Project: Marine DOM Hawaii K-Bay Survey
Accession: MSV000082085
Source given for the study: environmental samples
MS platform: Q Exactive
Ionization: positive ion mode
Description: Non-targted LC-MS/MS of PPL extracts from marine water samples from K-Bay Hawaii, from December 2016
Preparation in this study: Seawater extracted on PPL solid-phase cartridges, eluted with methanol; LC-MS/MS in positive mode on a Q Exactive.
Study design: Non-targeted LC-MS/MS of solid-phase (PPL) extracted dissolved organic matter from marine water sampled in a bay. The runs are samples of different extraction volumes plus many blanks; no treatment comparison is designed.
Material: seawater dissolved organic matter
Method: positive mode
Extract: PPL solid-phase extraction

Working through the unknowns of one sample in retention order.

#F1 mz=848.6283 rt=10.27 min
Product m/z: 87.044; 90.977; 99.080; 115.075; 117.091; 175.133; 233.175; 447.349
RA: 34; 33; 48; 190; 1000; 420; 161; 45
assignment: -; -; C6H11O+; C6H11O2+; C6H13O2+; C9H19O3+; C12H25O4+; C28H47O4+
What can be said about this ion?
[M+NH4]+ of C42H86O15, probably CC(O)COC(C)COC(C)COC(C)COC(C)COC(C)COC(C)COC(C)COC(C)COC(C)COC(C)COC(C)COC(C)COC(C)CO. (p = 0.78).
Candidates for C42H86O15 [M+NH4]+, with the chance of each: CC(O)COC(C)COC(C)COC(C)COC(C)COC(C)COC(C)COC(C)COC(C)COC(C)COC(C)COC(C)COC(C)COC(C)CO (78%); not listed (22%)

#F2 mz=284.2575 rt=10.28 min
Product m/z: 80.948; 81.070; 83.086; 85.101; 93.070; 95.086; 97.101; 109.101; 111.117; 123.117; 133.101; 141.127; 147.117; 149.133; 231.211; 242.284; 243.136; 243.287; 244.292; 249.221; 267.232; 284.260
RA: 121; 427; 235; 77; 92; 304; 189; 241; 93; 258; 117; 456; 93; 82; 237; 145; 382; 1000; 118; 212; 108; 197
assignment: -; C6H9+; C6H11+; C6H13+; C7H9+; C7H11+; C7H13+; C8H13+; C8H15+; C9H15+; C10H13+; C9H17O+; C11H15+; C11H17+; C17H27+ loss of 2 H2O + NH3; -; -; -; -; C17H29O+ loss of H2O + NH3; C17H31O2+ loss of NH3; precursor
Which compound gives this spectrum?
Best ion formula, uncertain: C17H34NO2+. (p = 0.82)

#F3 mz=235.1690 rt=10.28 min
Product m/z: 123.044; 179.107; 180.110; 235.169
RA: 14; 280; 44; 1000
assignment: C7H7O2+; C11H15O2+ (piece *c1cc(C=O)cc(C(C)(C)C)c1O); -; precursor
What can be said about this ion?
[M+H]+ of C15H22O2, probably 3,5-Ditert-butyl-4-hydroxybenzaldehyde, CC(C)(C)c1cc(C=O)cc(C(C)(C)C)c1O. (p = 0.82).
Candidates for C15H22O2 [M+H]+, with the chance of each: 3,5-Ditert-butyl-4-hydroxybenzaldehyde, CC(C)(C)c1cc(C=O)cc(C(C)(C)C)c1O (82%); 3,5-Di-tert-butylsalicylaldehyde, CC(C)(C)c1cc(C=O)c(O)c(C(C)(C)C)c1 (5%); not listed (13%)

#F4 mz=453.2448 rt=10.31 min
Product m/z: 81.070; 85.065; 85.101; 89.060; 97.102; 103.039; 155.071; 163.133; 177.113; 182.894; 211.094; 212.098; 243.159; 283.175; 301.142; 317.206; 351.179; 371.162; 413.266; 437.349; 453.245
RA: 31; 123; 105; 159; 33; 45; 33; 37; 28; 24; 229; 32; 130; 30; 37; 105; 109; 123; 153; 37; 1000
assignment: C6H9+; C5H9O+; C6H13+; C4H9O2+; C7H13+; C4H7O3+; C8H11O3+; C8H19O3+; C8H17O4+; -; C9H16NaO4+; -; C13H23O4+; C12H27O7+; -; -; -; -; -; -; precursor
Which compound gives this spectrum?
Best ion formula, uncertain: C22H38NaO8+. Another ion of the same compound would help confirm this. (p = 0.64)

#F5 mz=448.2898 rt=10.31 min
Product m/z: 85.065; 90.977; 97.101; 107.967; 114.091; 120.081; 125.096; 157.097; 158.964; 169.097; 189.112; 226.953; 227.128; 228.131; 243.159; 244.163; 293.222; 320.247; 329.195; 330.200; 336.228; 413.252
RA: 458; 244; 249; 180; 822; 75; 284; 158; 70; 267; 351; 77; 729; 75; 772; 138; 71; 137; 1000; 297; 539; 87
assignment: C5H9O+; -; C7H13+; -; -; -; C8H13O+; -; -; -; C9H17O4+; -; C12H19O4+; -; C13H23O4+; -; -; -; C17H29O6+; -; C20H32O4+•; C22H37O7+ loss of H2O + NH3
Annotation?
Best ion formula, uncertain: C22H42NO8+. This scan alone may not settle the call. (p = 0.90)

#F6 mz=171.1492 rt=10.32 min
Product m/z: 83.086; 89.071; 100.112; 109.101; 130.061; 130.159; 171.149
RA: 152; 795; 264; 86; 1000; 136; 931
assignment: C6H11+ loss of C3H8N2O; C3H9N2O+ loss of C6H10; C6H14N+ loss of C3H5NO; C8H13+ loss of CH6N2O; -; -; precursor
Which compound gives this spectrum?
Likely formula C9H18N2O ([M+H]+, ion C9H19N2O+). (p = 0.81).
Candidates for C9H18N2O [M+H]+, with the chance of each: 2-amino-N-cyclohexylpropanamide, CC(N)C(=O)NC1CCCCC1 (25%); 1-Cyclohexyl-3-ethylurea, CCNC(=O)NC1CCCCC1 (12%); not listed (63%)

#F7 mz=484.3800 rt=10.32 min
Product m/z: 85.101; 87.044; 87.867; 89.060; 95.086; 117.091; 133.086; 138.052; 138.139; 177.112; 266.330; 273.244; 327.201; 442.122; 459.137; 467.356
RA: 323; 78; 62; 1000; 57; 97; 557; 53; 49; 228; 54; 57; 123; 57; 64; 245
assignment: C6H13+; C4H7O2+; -; C4H9O2+; C7H11+; C6H13O2+; C6H13O3+; -; -; C8H17O4+; -; -; C14H31O8+; -; -; C24H51O8+ loss of NH3
Annotation?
[M+NH4]+ of C24H50O8; a weak lead is CCCCCCCCCCOCCOCCOCCOCCOCCOCCOCCO or something close to it. (p = 0.63).
Candidates for C24H50O8 [M+NH4]+, with the chance of each: CCCCCCCCCCOCCOCCOCCOCCOCCOCCOCCO (63%); not listed (37%)

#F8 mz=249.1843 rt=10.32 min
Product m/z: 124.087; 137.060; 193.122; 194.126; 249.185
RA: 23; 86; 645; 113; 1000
assignment: -; C8H9O2+; C12H17O2+ (piece *c1cc(C(C)=O)cc(C(C)(C)C)c1O); -; precursor
What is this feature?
[M+H]+ of C16H24O2, probably 3',5'-Bis(tert-butyl)-4'-hydroxyacetophenone, CC(=O)c1cc(C(C)(C)C)c(O)c(C(C)(C)C)c1. (p = 0.86).
Candidates for C16H24O2 [M+H]+, with the chance of each: 3',5'-Bis(tert-butyl)-4'-hydroxyacetophenone, CC(=O)c1cc(C(C)(C)C)c(O)c(C(C)(C)C)c1 (86%); 1-(3,5-dibutyl-4-hydroxyphenyl)ethanone, CCCCc1cc(C(C)=O)cc(CCCC)c1O (4%); not listed (10%)
